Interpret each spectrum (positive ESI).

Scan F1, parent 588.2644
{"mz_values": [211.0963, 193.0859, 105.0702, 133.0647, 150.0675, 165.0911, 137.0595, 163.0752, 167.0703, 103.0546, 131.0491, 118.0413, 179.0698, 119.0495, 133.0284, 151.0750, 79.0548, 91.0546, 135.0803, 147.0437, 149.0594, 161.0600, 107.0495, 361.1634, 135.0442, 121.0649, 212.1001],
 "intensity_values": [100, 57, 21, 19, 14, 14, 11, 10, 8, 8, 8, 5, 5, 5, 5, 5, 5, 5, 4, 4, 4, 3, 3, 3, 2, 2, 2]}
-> [M+NH4]+ of C27H38O13; a weak lead is COc1cc(C(O)C(CO)Oc2c(OC)cc(CCCO)cc2OC)ccc1OC1OC(CO)C(O)C(O)C1O or something close to it. Likely class: Lignan glycosides. CE 27.5.
Peak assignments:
  79.0548 C6H7+
  91.0546 C7H7+
  103.0546 C8H7+
  105.0702 C8H9+
  119.0495 C8H7O+
  131.0491 C9H7O+
  133.0284 C8H5O2+
  133.0647 C9H9O+
  135.0803 C9H11O+
  137.0595 C8H9O2+
  147.0437 C9H7O2+
  149.0594 C9H9O2+
  150.0675 C9H10O2+•
  151.0750 C9H11O2+
  163.0752 C10H11O2+
  165.0911 C10H13O2+
  167.0703 C9H11O3+
  179.0698 C10H11O3+
  193.0859 C11H13O3+
  211.0963 C11H15O4+

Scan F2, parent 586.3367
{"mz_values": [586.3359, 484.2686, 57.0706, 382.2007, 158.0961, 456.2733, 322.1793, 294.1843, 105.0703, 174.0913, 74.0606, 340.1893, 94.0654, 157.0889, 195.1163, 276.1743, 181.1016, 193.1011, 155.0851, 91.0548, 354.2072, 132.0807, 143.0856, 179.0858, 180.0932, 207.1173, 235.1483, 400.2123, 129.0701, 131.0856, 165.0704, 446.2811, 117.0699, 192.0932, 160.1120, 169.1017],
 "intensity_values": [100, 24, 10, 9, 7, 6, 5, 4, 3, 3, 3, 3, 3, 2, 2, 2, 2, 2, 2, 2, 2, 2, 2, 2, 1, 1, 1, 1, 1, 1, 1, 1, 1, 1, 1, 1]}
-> Ranked ion formulas (unconfirmed): C33H48NO8+ 0.77. Assuming C33H48NO8+: assigned ions: 484.2686 C28H38NO6+, 456.2733 C27H38NO5+, 400.2123 C23H30NO5+, 382.2007 C23H28NO4+, 354.2072 C22H28NO3+, 322.1793 C21H24NO2+, 294.1843 C20H24NO+, 276.1743 C20H22N+, 235.1483 C18H19+, 207.1173 C16H15+, 195.1163 C15H15+, 193.1011 C15H13+, 181.1016 C14H13+, 179.0858 C14H11+, 174.0913 C11H12NO+, 169.1017 C13H13+, 165.0704 C13H9+, 160.1120 C11H14N+, 158.0961 C11H12N+, 155.0851 C12H11+, 143.0856 C11H11+, 132.0807 C9H10N+, 131.0856 C10H11+, 129.0701 C10H9+, 117.0699 C9H9+, 105.0703 C8H9+, 94.0654 C6H8N+, 91.0548 C7H7+, 74.0606 C3H8NO+, 57.0706 C4H9+. CE 27.5.

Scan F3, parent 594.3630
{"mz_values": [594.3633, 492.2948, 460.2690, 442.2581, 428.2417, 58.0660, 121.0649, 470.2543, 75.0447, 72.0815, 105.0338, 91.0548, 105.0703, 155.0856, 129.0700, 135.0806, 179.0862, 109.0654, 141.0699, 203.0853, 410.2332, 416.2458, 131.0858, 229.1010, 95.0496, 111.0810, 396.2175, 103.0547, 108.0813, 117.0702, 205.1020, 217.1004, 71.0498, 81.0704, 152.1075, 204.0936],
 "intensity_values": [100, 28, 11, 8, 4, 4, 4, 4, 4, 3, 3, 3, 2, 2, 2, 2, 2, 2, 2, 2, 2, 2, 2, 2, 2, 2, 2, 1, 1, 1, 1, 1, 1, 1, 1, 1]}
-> Ranked ion formulas (unconfirmed): C32H52NO9+ 0.64. Assuming C32H52NO9+: peaks explained: 492.2948 C27H42NO7+, 460.2690 C26H38NO6+, 229.1010 C18H13+, 205.1020 C16H13+, 203.0853 C16H11+, 179.0862 C14H11+, 155.0856 C12H11+, 152.1075 C9H14NO+, 141.0699 C11H9+, 135.0806 C9H11O+, 131.0858 C10H11+, 129.0700 C10H9+, 121.0649 C8H9O+, 117.0702 C9H9+, 111.0810 C7H11O+, 109.0654 C7H9O+, 105.0703 C8H9+, 105.0338 C7H5O+, 103.0547 C8H7+, 95.0496 C6H7O+, 91.0548 C7H7+, 81.0704 C6H9+, 75.0447 C3H7O2+, 71.0498 C4H7O+. CE 27.5.

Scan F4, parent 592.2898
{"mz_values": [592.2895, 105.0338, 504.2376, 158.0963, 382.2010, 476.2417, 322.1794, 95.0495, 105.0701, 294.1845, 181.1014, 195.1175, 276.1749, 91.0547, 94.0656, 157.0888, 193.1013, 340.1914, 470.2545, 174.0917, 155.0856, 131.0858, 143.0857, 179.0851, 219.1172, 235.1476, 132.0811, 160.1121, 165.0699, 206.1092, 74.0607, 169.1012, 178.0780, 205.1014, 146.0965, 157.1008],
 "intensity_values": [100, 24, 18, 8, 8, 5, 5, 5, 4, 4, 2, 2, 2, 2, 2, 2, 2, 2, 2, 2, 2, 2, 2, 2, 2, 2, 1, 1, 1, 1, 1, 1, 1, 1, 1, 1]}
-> Ion formula probably C34H42NO8+. CE 27.5.
Peak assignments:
  74.0607 C3H8NO+
  91.0547 C7H7+
  94.0656 C6H8N+
  95.0495 C6H7O+
  105.0338 C7H5O+
  105.0701 C8H9+
  131.0858 C10H11+
  132.0811 C9H10N+
  143.0857 C11H11+
  146.0965 C10H12N+
  155.0856 C12H11+
  157.1008 C12H13+
  158.0963 C11H12N+
  160.1121 C11H14N+
  165.0699 C13H9+
  169.1012 C13H13+
  174.0917 C11H12NO+
  179.0851 C14H11+
  181.1014 C14H13+
  193.1013 C15H13+
  195.1175 C15H15+
  205.1014 C16H13+
  219.1172 C17H15+
  235.1476 C18H19+
  276.1749 C20H22N+
  294.1845 C20H24NO+
  322.1794 C21H24NO2+
  340.1914 C21H26NO3+
  382.2010 C23H28NO4+
  470.2545 C27H36NO6+
  504.2376 C30H34NO6+ loss of C4H8O2
  592.2895 C34H42NO8+ precursor

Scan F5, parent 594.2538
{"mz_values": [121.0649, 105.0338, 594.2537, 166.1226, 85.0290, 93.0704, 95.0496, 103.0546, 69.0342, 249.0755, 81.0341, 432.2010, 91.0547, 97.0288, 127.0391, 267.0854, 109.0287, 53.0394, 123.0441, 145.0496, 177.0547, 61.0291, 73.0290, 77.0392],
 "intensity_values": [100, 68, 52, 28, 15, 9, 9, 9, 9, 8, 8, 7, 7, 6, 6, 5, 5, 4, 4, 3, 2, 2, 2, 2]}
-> Ion formula probably C29H40NO12+. CE 27.5.
Peak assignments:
  53.0394 C4H5+
  69.0342 C4H5O+
  81.0341 C5H5O+
  85.0290 C4H5O2+
  91.0547 C7H7+
  93.0704 C7H9+
  95.0496 C6H7O+
  97.0288 C5H5O2+
  103.0546 C8H7+
  105.0338 C7H5O+
  109.0287 C6H5O2+
  121.0649 C8H9O+
  127.0391 C6H7O3+
  166.1226 C10H16NO+
  249.0755 C13H13O5+
  432.2010 C23H30NO7+
  594.2537 C29H40NO12+ precursor

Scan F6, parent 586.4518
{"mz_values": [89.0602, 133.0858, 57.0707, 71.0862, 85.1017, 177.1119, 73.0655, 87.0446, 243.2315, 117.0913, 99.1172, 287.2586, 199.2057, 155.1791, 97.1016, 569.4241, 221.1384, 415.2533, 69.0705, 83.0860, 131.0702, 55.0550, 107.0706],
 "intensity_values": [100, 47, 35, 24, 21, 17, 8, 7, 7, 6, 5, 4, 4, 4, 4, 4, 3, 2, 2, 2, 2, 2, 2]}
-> [M+NH4]+ of C29H60O10; a weak lead is CCCCCCCCCCCOCCOCCOCCOCCOCCOCCOCCOCCOCCO or something close to it. Likely class: Organooxygen compounds. CE 27.5.
Peak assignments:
  57.0707 C4H9+
  71.0862 C5H11+
  73.0655 C4H9O+
  85.1017 C6H13+
  87.0446 C4H7O2+
  89.0602 C4H9O2+
  99.1172 C7H15+
  117.0913 C6H13O2+
  133.0858 C6H13O3+
  177.1119 C8H17O4+
  199.2057 C13H27O+
  243.2315 C15H31O2+
  287.2586 C17H35O3+
Chance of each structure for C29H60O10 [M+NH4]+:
  CCCCCCCCCCCOCCOCCOCCOCCOCCOCCOCCOCCOCCO: 0.62
  something else: 0.38

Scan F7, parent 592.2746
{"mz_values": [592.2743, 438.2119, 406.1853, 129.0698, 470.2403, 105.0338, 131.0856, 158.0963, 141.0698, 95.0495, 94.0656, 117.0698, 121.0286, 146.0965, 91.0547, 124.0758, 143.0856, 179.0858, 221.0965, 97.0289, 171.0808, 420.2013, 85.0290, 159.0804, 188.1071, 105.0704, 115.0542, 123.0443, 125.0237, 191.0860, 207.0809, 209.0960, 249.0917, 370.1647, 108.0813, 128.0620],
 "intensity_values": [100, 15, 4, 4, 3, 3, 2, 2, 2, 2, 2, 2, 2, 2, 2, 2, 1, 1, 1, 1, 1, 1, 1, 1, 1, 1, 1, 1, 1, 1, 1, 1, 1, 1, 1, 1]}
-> Ranked ion formulas (unconfirmed): C30H42NO11+ 0.69. Assuming C30H42NO11+: main product ions: 470.2403 C23H36NO9+, 438.2119 C22H32NO8+, 420.2013 C22H30NO7+, 406.1853 C21H28NO7+, 370.1647 C21H24NO5+, 249.0917 C17H13O2+, 221.0965 C16H13O+, 209.0960 C15H13O+, 207.0809 C15H11O+, 191.0860 C15H11+, 188.1071 C12H14NO+, 179.0858 C14H11+, 171.0808 C12H11O+, 159.0804 C11H11O+, 158.0963 C11H12N+, 143.0856 C11H11+, 141.0698 C11H9+, 131.0856 C10H11+, 129.0698 C10H9+, 125.0237 C6H5O3+, 123.0443 C7H7O2+, 121.0286 C7H5O2+, 117.0698 C9H9+, 115.0542 C9H7+, 105.0704 C8H9+, 105.0338 C7H5O+, 97.0289 C5H5O2+, 95.0495 C6H7O+, 91.0547 C7H7+, 85.0290 C4H5O2+. CE 27.5.

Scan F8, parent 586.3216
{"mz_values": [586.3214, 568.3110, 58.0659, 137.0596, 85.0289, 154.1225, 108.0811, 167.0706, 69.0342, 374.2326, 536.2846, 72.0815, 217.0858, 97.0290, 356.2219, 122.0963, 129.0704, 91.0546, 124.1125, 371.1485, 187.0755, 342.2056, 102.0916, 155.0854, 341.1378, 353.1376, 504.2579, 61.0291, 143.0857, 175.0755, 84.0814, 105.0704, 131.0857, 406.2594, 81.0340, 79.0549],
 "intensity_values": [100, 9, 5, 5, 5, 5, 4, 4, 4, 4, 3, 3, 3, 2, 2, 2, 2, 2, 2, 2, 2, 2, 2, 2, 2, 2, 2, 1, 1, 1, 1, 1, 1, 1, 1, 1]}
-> Ion formula probably C29H48NO11+. CE 27.5.
Peak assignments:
  58.0659 C3H8N+
  61.0291 C2H5O2+
  69.0342 C4H5O+
  72.0815 C4H10N+
  79.0549 C6H7+
  81.0340 C5H5O+
  84.0814 C5H10N+
  85.0289 C4H5O2+
  91.0546 C7H7+
  97.0290 C5H5O2+
  102.0916 C5H12NO+
  105.0704 C8H9+
  108.0811 C7H10N+
  122.0963 C8H12N+
  124.1125 C8H14N+
  129.0704 C10H9+
  131.0857 C10H11+
  137.0596 C8H9O2+
  143.0857 C11H11+
  154.1225 C9H16NO+
  155.0854 C12H11+
  167.0706 C9H11O3+
  175.0755 C11H11O2+
  187.0755 C12H11O2+
  217.0858 C13H13O3+
  342.2056 C18H30O6+•
  374.2326 C22H32NO4+
  406.2594 C23H36NO5+
  504.2579 C27H38NO8+ loss of C2H10O3
  536.2846 C28H42NO9+ loss of CH6O2
  568.3110 C29H46NO10+ loss of H2O
  586.3214 C29H48NO11+ precursor

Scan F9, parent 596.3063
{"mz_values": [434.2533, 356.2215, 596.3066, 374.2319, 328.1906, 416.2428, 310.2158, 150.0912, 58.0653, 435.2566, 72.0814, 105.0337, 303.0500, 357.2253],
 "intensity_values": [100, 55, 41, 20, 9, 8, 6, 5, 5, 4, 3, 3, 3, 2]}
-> Ion C30H46NO11+, likely [M+H]+ of C30H45NO11; structure open. Likely class: Prenol lipids. CE 27.5.
Peak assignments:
  58.0653 C3H8N+
  150.0912 C9H12NO+
  310.2158 C21H28NO+
  328.1906 C20H26NO3+
  356.2215 C22H30NO3+
  374.2319 C22H32NO4+
  416.2428 C24H34NO5+
  434.2533 C24H36NO6+
  596.3066 C30H46NO11+ precursor

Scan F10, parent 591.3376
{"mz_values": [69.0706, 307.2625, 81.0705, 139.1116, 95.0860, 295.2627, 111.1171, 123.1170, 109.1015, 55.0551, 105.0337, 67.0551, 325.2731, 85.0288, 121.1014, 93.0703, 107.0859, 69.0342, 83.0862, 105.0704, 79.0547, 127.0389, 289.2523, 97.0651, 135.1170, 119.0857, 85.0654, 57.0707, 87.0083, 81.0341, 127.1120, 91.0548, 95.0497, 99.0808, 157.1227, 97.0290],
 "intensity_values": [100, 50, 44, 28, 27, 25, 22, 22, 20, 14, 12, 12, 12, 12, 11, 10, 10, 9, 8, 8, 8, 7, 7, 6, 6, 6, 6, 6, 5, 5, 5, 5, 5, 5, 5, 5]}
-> Ranked ion formulas (unconfirmed): C29H51O12+ 0.67. The first would be C29H50O12 as [M+H]+. Assuming C29H51O12+: fragment formulas: 325.2731 C20H37O3+, 307.2625 C20H35O2+, 295.2627 C19H35O2+, 289.2523 C20H33O+, 157.1227 C9H17O2+, 139.1116 C9H15O+, 135.1170 C10H15+, 127.1120 C8H15O+, 127.0389 C6H7O3+, 123.1170 C9H15+, 121.1014 C9H13+, 119.0857 C9H11+, 111.1171 C8H15+, 109.1015 C8H13+, 107.0859 C8H11+, 105.0704 C8H9+, 105.0337 C7H5O+, 99.0808 C6H11O+, 97.0651 C6H9O+, 97.0290 C5H5O2+, 95.0860 C7H11+, 95.0497 C6H7O+, 93.0703 C7H9+, 91.0548 C7H7+, 87.0083 C3H3O3+, 85.0654 C5H9O+, 85.0288 C4H5O2+, 83.0862 C6H11+, 81.0705 C6H9+, 81.0341 C5H5O+, 79.0547 C6H7+, 69.0706 C5H9+, 69.0342 C4H5O+, 67.0551 C5H7+, 57.0707 C4H9+, 55.0551 C4H7+. CE 27.5.

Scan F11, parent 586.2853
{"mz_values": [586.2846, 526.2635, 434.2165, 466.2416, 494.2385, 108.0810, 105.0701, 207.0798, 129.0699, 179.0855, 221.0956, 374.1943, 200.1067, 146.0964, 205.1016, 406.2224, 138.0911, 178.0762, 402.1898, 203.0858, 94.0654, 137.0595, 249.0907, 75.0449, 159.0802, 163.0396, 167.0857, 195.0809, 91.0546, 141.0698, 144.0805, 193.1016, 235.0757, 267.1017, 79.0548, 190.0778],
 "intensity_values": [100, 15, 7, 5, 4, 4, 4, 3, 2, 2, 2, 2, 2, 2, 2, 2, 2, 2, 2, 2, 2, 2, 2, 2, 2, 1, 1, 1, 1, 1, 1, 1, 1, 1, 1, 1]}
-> Ranked ion formulas (unconfirmed): C28H44NO12+ 0.79. Assuming C28H44NO12+: fragments: 526.2635 C26H40NO10+, 494.2385 C25H36NO9+, 434.2165 C23H32NO7+, 406.2224 C22H32NO6+, 267.1017 C17H15O3+, 249.0907 C17H13O2+, 235.0757 C16H11O2+, 221.0956 C16H13O+, 207.0798 C15H11O+, 205.1016 C16H13+, 203.0858 C16H11+, 200.1067 C13H14NO+, 195.0809 C14H11O+, 193.1016 C15H13+, 179.0855 C14H11+, 167.0857 C13H11+, 163.0396 C9H7O3+, 159.0802 C11H11O+, 141.0698 C11H9+, 137.0595 C8H9O2+, 129.0699 C10H9+, 105.0701 C8H9+, 91.0546 C7H7+, 79.0548 C6H7+, 75.0449 C3H7O2+. Precursor loses C2H4O2 to 526.2635, C6H12O6 to 406.2224. CE 27.5.

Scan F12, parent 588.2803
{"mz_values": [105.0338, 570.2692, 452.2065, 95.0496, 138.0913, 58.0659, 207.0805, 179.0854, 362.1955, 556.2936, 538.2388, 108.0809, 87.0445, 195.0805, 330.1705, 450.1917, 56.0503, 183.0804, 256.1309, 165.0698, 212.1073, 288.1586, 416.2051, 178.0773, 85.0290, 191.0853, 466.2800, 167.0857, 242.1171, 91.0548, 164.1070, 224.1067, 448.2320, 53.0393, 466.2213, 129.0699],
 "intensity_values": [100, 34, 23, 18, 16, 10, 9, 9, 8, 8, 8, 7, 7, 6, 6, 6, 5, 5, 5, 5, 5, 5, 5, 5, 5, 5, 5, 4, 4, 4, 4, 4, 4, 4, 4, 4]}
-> Ion formula probably C31H42NO10+. CE 27.5.
Peak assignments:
  56.0503 C3H6N+
  58.0659 C3H8N+
  85.0290 C4H5O2+
  87.0445 C4H7O2+
  95.0496 C6H7O+
  105.0338 C7H5O+
  108.0809 C7H10N+
  138.0913 C8H12NO+
  165.0698 C13H9+
  167.0857 C13H11+
  179.0854 C14H11+
  183.0804 C13H11O+
  191.0853 C15H11+
  195.0805 C14H11O+
  207.0805 C15H11O+
  212.1073 C14H14NO+
  242.1171 C15H16NO2+
  288.1586 C17H22NO3+
  330.1705 C19H24NO4+
  362.1955 C20H28NO5+
  452.2065 C26H30NO6+
  570.2692 C31H40NO9+ loss of H2O

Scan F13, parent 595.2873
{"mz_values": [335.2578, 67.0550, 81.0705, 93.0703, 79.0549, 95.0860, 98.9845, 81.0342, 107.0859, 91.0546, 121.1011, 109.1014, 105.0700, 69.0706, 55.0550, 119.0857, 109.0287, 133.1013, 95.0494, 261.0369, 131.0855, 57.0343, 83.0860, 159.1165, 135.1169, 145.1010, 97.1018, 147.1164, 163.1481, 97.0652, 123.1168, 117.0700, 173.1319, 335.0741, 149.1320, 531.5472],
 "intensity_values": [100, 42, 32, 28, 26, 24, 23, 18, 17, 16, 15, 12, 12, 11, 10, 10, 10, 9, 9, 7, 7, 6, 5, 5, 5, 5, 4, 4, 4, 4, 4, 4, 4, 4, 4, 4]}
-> Probably LPI 18:3, C27H47O12P, as [M+H]+. CE 27.5.
Peak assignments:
  55.0550 C4H7+
  57.0343 C3H5O+
  67.0550 C5H7+
  69.0706 C5H9+
  79.0549 C6H7+
  81.0342 C5H5O+
  81.0705 C6H9+
  83.0860 C6H11+
  91.0546 C7H7+
  93.0703 C7H9+
  95.0494 C6H7O+
  95.0860 C7H11+
  97.0652 C6H9O+
  97.1018 C7H13+
  98.9845 H4O4P+
  105.0700 C8H9+
  107.0859 C8H11+
  109.0287 C6H5O2+
  109.1014 C8H13+
  119.0857 C9H11+
  121.1011 C9H13+
  131.0855 C10H11+
  133.1013 C10H13+
  135.1169 C10H15+
  145.1010 C11H13+
  147.1164 C11H15+
  159.1165 C12H15+
  163.1481 C12H19+
  261.0369 C6H14O9P+
  335.2578 C21H35O3+

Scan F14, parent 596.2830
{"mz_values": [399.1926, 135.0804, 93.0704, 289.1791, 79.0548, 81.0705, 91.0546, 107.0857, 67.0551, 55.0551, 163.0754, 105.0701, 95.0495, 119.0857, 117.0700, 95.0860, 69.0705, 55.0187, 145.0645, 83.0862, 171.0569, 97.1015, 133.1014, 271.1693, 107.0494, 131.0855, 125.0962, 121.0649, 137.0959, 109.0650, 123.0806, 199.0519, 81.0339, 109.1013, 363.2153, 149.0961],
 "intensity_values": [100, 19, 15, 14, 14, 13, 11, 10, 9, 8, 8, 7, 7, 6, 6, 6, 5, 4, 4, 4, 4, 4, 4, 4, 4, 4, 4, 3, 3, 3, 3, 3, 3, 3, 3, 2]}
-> Ranked ion formulas (unconfirmed): C26H47NO12P+ 0.19. Small ions: 135.0804 C9H11O+, 119.0857 C9H11+, 117.0700 C9H9+, 107.0857 C8H11+, 105.0701 C8H9+, 95.0860 C7H11+, 95.0495 C6H7O+, 93.0704 C7H9+, 91.0546 C7H7+, 81.0705 C6H9+, 79.0548 C6H7+. CE 27.5.

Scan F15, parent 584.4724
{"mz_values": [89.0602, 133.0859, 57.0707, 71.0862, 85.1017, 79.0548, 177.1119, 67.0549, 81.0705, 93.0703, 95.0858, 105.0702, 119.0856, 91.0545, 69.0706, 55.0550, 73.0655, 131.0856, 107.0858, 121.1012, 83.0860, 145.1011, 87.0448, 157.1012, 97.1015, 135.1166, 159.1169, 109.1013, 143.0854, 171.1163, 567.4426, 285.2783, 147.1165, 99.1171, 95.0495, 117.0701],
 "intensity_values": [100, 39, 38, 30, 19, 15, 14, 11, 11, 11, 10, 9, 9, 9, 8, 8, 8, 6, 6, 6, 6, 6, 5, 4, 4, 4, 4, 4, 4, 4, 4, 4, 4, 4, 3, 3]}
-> [M+NH4]+ of C30H62O9; a weak lead is CCCCCCCCCCCCCCOCCOCCOCCOCCOCCOCCOCCOCCO or something close to it. Likely class: Organooxygen compounds. CE 27.5.
Peak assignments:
  55.0550 C4H7+
  57.0707 C4H9+
  67.0549 C5H7+
  69.0706 C5H9+
  71.0862 C5H11+
  73.0655 C4H9O+
  79.0548 C6H7+
  81.0705 C6H9+
  83.0860 C6H11+
  85.1017 C6H13+
  87.0448 C4H7O2+
  89.0602 C4H9O2+
  91.0545 C7H7+
  93.0703 C7H9+
  95.0858 C7H11+
  97.1015 C7H13+
  105.0702 C8H9+
  107.0858 C8H11+
  119.0856 C9H11+
  121.1012 C9H13+
  131.0856 C10H11+
  133.0859 C6H13O3+
  135.1166 C10H15+
  145.1011 C11H13+
  157.1012 C12H13+
  177.1119 C8H17O4+
Chance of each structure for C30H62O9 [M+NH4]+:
  CCCCCCCCCCCCCCOCCOCCOCCOCCOCCOCCOCCOCCO: 0.56
  something else: 0.44

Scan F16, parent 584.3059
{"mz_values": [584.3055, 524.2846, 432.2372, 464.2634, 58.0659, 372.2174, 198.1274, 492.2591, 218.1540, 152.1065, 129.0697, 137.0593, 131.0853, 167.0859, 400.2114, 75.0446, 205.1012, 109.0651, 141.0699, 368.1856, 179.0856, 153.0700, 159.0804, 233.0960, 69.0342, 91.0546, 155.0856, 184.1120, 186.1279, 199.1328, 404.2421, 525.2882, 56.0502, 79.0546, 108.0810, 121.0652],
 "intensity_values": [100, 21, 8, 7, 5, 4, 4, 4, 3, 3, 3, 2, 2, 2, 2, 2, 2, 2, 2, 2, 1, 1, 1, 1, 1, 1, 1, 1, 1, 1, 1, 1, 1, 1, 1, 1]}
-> Ranked ion formulas (unconfirmed): C29H46NO11+ 0.80. Assuming C29H46NO11+: assigned ions: 524.2846 C27H42NO9+, 492.2591 C26H38NO8+, 464.2634 C25H38NO7+, 432.2372 C24H34NO6+, 404.2421 C23H34NO5+, 372.2174 C22H30NO4+, 233.0960 C17H13O+, 218.1540 C14H20NO+, 205.1012 C16H13+, 198.1274 C14H16N+, 186.1279 C13H16N+, 184.1120 C13H14N+, 179.0856 C14H11+, 167.0859 C13H11+, 159.0804 C11H11O+, 155.0856 C12H11+, 153.0700 C12H9+, 152.1065 C9H14NO+, 141.0699 C11H9+, 137.0593 C8H9O2+, 131.0853 C10H11+, 129.0697 C10H9+, 121.0652 C8H9O+, 109.0651 C7H9O+, 91.0546 C7H7+, 79.0546 C6H7+, 75.0446 C3H7O2+, 69.0342 C4H5O+. Precursor loses C2H4O2 to 524.2846. CE 27.5.

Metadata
Organism listed for the study: Aconitum carmichaelii
Mass spectrometer: Q Exactive
Data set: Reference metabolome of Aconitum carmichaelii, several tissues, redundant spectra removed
